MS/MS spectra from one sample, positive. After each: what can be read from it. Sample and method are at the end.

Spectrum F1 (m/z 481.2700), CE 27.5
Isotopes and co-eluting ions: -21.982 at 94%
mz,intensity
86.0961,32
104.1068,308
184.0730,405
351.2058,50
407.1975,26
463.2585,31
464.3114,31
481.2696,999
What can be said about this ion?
Small ions: 104.1068 C5H14NO+, 86.0961 C5H12N+. Possible markers: 104.1068 (choline). It comes off at 339 s.

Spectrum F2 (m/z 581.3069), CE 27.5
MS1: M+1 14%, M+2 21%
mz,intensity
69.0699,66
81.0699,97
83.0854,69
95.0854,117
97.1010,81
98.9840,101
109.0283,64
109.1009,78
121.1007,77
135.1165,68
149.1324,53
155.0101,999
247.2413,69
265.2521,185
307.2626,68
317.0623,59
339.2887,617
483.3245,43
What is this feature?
A weak lead: LPI 18:1, C27H51O12P, [M+H-H2O]+. (p = 0.54). It comes off at 340 s.
Peaks: 69.0699: C5H9+; 81.0699: C6H9+; 83.0854: C6H11+; 95.0854: C7H11+; 97.1010: C7H13+; 98.9840: H4O4P+; 109.0283: C6H5O2+; 109.1009: C8H13+; 121.1007: C9H13+; 135.1165: C10H15+; 149.1324: C11H17+; 155.0101: C3H8O5P+; 247.2413: C18H31+; 265.2521: C18H33O+; 307.2626: C20H35O2+; 317.0623: C9H18O10P+; 339.2887: C21H39O3+

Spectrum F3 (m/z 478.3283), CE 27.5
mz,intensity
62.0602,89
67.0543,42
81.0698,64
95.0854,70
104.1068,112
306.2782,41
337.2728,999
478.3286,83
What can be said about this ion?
A weak lead: LPC 16:0, C24H50NO7P, [M+H-H2O]+. Another ion of the same compound would help confirm this. (p = 0.53) The spectrum may be mixed. It comes off at 341 s.
Peaks: 62.0602: C2H8NO+; 67.0543: C5H7+; 81.0698: C6H9+; 95.0854: C7H11+; 104.1068: C5H14NO+; 306.2782: C20H36NO+; 337.2728: C21H37O3+; 478.3286: C24H49NO6P+ precursor

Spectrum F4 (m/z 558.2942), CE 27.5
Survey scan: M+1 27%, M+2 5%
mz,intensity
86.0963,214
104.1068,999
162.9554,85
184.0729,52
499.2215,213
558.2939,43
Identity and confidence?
A weak lead: LPC 18:2, C26H50NO7P, [M+K]+. (p = 0.58). It comes off at 341 s.
Peaks: 86.0963: C5H12N+; 104.1068: C5H14NO+; 162.9554: C2H5KO4P+; 499.2215: C23H41KO7P+ loss of C3H9N; 558.2939: C26H50KNO7P+ precursor

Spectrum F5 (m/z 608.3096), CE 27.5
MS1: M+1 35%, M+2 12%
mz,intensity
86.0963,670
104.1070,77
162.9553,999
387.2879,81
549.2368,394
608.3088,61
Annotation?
A weak lead: LPC 22:5, C30H52NO7P, [M+K]+. (p = 0.57). It comes off at 342 s.
Peaks: 86.0963: C5H12N+; 104.1070: C5H14NO+; 162.9553: C2H5KO4P+; 387.2879: C25H39O3+; 549.2368: C27H43KO7P+ loss of C3H9N; 608.3088: C30H52KNO7P+ precursor

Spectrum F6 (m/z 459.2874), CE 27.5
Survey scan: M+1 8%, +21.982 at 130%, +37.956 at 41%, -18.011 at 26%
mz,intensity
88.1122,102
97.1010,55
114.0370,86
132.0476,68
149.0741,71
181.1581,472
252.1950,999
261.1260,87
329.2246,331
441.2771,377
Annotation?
Formula candidates: C23H43N2O5S+ (93% of fragment height). If right, neutral C23H42N2O5S, [M+H]+. If C23H43N2O5S+: fragment formulas: 441.2771 C23H41N2O4S+, 329.2246 C17H33N2O2S+, 261.1260 C11H21N2O3S+, 252.1950 C15H26NO2+, 181.1581 C12H21O+, 149.0741 C5H13N2OS+, 132.0476 C5H10NOS+, 114.0370 C5H8NS+, 97.1010 C7H13+, 88.1122 C5H14N+. Precursor loses H2O to 441.2771. It comes off at 342 s.

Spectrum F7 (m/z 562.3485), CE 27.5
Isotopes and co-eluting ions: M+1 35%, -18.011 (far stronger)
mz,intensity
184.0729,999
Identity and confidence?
Likely the lipid PC 20:2 (C28H52NO8P, [M+H]+). (p = 0.72). It comes off at 343 s.

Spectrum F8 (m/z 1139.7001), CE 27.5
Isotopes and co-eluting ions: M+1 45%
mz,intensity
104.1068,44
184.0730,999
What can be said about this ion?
Ion formula probably C60H105N2O14P2+. (p = 0.59). It comes off at 343 s.
Peaks: 104.1068: C5H14NO+

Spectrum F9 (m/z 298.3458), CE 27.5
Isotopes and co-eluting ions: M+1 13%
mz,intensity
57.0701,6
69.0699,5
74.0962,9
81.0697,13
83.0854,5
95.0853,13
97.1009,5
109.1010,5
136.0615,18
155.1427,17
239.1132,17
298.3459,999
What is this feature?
Ion formula probably C20H44N+. A better scan would help confirm this. It comes off at 344 s.

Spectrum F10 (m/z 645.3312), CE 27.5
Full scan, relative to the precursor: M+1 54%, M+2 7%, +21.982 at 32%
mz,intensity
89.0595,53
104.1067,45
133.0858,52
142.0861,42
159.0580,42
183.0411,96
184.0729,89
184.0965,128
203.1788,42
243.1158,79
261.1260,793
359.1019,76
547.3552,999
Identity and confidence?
[M+H]+ of C31H53N2O8PS; probably CCCCCC=CCC=CCC=CCC=CCCCC(=O)SCCNC(=O)CCNC(=O)C(O)C(C)(C)COP(=O)(O)O or a near isomer. (p = 0.71). It comes off at 344 s.
Chance of each structure for C31H53N2O8PS [M+H]+: CCCCCC=CCC=CCC=CCC=CCCCC(=O)SCCNC(=O)CCNC(=O)C(O)C(C)(C)COP(=O)(O)O, p=0.71; other, p=0.29
Peaks: 104.1067: C5H14NO+; 142.0861: C7H12NO2+; 159.0580: C6H11N2OS+; 183.0411: C5H12O5P+; 184.0965: C9H14NO3+; 203.1788: C15H23+; 359.1019: C11H24N2O7PS+; 547.3552: C31H51N2O4S+ loss of H3PO4

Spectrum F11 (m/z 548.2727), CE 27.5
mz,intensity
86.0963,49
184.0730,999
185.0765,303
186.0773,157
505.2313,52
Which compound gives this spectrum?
Ion formula C27H44NNaO7P+; adduct and structure open. A better scan would help confirm this. (p = 0.94) The spectrum may be mixed. It comes off at 344 s.
Peaks: 86.0963: C5H12N+; 505.2313: C25H39NaO7P+ loss of C2H5N

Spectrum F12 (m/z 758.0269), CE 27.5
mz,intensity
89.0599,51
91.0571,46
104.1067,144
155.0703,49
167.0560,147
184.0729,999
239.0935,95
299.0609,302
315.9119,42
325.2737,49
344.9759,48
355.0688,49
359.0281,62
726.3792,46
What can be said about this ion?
Small ions: 167.0560 C6H7N4O2+, 104.1067 C5H14NO+, 89.0599 C4H9O2+. It comes off at 345 s.

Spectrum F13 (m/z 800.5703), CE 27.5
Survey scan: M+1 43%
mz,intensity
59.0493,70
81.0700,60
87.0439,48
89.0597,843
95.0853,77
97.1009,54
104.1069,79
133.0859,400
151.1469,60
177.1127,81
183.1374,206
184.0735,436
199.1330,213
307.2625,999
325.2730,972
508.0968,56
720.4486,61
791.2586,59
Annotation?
Small ions: 133.0859 C6H13O3+, 104.1069 C5H14NO+, 97.1009 C7H13+, 95.0853 C7H11+, 89.0597 C4H9O2+, 81.0700 C6H9+, 59.0493 C3H7O+. Possible markers: 133.0859 (polyethylene glycol unit), 89.0597 (polyethylene glycol unit). It comes off at 345 s.

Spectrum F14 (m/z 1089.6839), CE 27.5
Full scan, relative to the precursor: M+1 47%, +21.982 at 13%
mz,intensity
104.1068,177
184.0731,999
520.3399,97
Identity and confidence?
Ion formula probably C54H104N2NaO14P2+. Another ion of the same compound would help confirm this. (p = 0.55). It comes off at 345 s.
Peaks: 104.1068: C5H14NO+

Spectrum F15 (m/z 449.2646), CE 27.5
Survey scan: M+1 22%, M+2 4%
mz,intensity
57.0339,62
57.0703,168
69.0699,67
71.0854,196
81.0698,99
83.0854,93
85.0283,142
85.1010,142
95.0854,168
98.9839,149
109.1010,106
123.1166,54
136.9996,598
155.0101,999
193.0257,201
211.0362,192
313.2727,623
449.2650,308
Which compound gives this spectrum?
Formula candidates: C22H42O7P+ (100% of fragment height). If right, neutral C22H41O7P, [M+H]+. If C22H42O7P+: assigned ions: 313.2727 C19H37O3+, 211.0362 C6H12O6P+, 193.0257 C6H10O5P+, 155.0101 C3H8O5P+, 136.9996 C3H6O4P+, 123.1166 C9H15+, 109.1010 C8H13+, 98.9839 H4O4P+, 95.0854 C7H11+, 85.1010 C6H13+, 85.0283 C4H5O2+, 83.0854 C6H11+, 81.0698 C6H9+, 71.0854 C5H11+, 69.0699 C5H9+, 57.0703 C4H9+, 57.0339 C3H5O+. It comes off at 346 s.

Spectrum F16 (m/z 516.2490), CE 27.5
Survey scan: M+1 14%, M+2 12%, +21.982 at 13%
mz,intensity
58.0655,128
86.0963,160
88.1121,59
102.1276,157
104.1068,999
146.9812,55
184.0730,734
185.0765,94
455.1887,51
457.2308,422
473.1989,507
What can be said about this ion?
Small ions: 104.1068 C5H14NO+, 102.1276 C6H16N+, 88.1121 C5H14N+, 86.0963 C5H12N+, 58.0655 C3H8N+. Possible markers: 104.1068 (choline). It comes off at 346 s.

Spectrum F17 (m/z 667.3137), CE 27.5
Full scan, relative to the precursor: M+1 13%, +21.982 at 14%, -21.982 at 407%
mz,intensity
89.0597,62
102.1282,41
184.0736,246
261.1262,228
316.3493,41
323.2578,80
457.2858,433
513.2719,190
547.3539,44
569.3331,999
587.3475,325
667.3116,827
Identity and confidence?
Tentatively CCCCCC=CCC=CCC=CCC=CCCCC(=O)SCCNC(=O)CCNC(=O)C(O)C(C)(C)COP(=O)(O)O or a related isomer (C31H53N2O8PS, [M+Na]+). Another ion of the same compound would help confirm this. (p = 0.66). It comes off at 346 s.
Peaks: 102.1282: C6H16N+; 547.3539: C29H52N2NaO4S+; 587.3475: C31H52N2NaO5S+ loss of HPO3; 667.3116: C31H53N2NaO8PS+ precursor

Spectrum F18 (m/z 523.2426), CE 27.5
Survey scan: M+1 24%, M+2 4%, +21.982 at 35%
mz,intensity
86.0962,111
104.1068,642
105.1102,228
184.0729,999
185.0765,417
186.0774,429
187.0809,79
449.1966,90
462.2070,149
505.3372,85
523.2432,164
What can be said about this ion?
Small ions: 104.1068 C5H14NO+, 86.0962 C5H12N+. Possible markers: 104.1068 (choline). It comes off at 347 s.

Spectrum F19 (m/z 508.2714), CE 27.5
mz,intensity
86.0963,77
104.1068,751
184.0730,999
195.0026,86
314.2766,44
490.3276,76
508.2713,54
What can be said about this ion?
Small ions: 104.1068 C5H14NO+, 86.0963 C5H12N+. Possible markers: 104.1068 (choline). The spectrum may be mixed. It comes off at 347 s.

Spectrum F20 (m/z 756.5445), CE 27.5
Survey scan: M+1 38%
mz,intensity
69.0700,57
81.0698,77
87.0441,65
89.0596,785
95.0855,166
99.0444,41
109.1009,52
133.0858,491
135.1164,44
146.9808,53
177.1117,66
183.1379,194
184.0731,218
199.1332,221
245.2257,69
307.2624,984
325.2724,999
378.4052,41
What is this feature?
Formula candidates: C38H78NO13+ (95% of fragment height). If C38H78NO13+: fragments: 325.2724 C20H37O3+, 307.2624 C20H35O2+, 245.2257 C18H29+, 199.1332 C11H19O3+, 183.1379 C11H19O2+, 177.1117 C8H17O4+, 135.1164 C10H15+, 133.0858 C6H13O3+, 109.1009 C8H13+, 99.0444 C5H7O2+, 95.0855 C7H11+, 89.0596 C4H9O2+, 87.0441 C4H7O2+, 81.0698 C6H9+, 69.0700 C5H9+. It comes off at 348 s.

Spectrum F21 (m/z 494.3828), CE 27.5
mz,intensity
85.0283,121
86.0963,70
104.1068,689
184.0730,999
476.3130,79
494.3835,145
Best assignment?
Small ions: 104.1068 C5H14NO+, 86.0963 C5H12N+, 85.0283 C4H5O2+. Possible markers: 104.1068 (choline). The spectrum may be mixed. It comes off at 348 s.

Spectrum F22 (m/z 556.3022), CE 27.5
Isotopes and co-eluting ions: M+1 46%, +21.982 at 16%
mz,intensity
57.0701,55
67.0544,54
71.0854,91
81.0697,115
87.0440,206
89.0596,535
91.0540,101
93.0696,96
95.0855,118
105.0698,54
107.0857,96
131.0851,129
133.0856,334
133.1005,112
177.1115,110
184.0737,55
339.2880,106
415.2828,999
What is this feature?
Ion formula probably C28H47NO8P+. Likely class: Glycerophospholipids. (p = 0.77). It comes off at 349 s.
Peaks: 57.0701: C4H9+; 67.0544: C5H7+; 71.0854: C5H11+; 81.0697: C6H9+; 87.0440: C4H7O2+; 91.0540: C7H7+; 93.0696: C7H9+; 95.0855: C7H11+; 105.0698: C8H9+; 107.0857: C8H11+; 131.0851: C10H11+; 133.1005: C10H13+; 339.2880: C21H39O3+; 415.2828: C26H39O4+

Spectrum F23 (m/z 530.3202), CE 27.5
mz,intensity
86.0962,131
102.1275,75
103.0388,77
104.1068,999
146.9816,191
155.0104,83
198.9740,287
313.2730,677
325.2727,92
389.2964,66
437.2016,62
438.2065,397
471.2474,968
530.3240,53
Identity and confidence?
Likely the lipid LPC 17:1 (C25H50NO7P, [M+Na]+). (p = 0.83) The spectrum may be mixed. It comes off at 349 s.
Peaks: 86.0962: C5H12N+; 102.1275: C6H16N+; 103.0388: C4H7O3+; 104.1068: C5H14NO+; 146.9816: C2H5NaO4P+; 313.2730: C19H37O3+; 325.2727: C20H37O3+; 471.2474: C22H41NaO7P+ loss of C3H9N; 530.3240: C25H50NNaO7P+ precursor

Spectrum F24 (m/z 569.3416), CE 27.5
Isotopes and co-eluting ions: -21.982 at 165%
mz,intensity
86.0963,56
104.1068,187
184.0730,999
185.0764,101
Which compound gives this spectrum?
Likely the lipid LPC 22:6 (C30H50NO7P, [M+H]+). The selected precursor is its M+1 isotope peak. (p = 0.79). It comes off at 350 s.

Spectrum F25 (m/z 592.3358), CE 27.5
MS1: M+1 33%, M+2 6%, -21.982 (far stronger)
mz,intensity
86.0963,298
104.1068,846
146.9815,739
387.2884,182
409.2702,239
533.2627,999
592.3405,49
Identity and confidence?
Likely the lipid LPC 22:5 (C30H52NO7P, [M+Na]+). (p = 0.80). It comes off at 351 s.
Peaks: 86.0963: C5H12N+; 104.1068: C5H14NO+; 146.9815: C2H5NaO4P+; 387.2884: C25H39O3+; 533.2627: C27H43NaO7P+ loss of C3H9N; 592.3405: C30H52NNaO7P+ precursor

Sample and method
Acquired on: Thermo Q Exactive Orbitrap
Study design: Heart lipidomics of wild type and CHCHD10 S55L heterozygous knock-in mice fed a control or high fat diet from in utero until 75 days. The study tests how high fat diet alters the heart lipid profile in mutant versus wild type mice.
Run details: method: positive mode; run type: pooled QC; sample source: Heart; material: Heart; treatment: Control Diet
Dataset: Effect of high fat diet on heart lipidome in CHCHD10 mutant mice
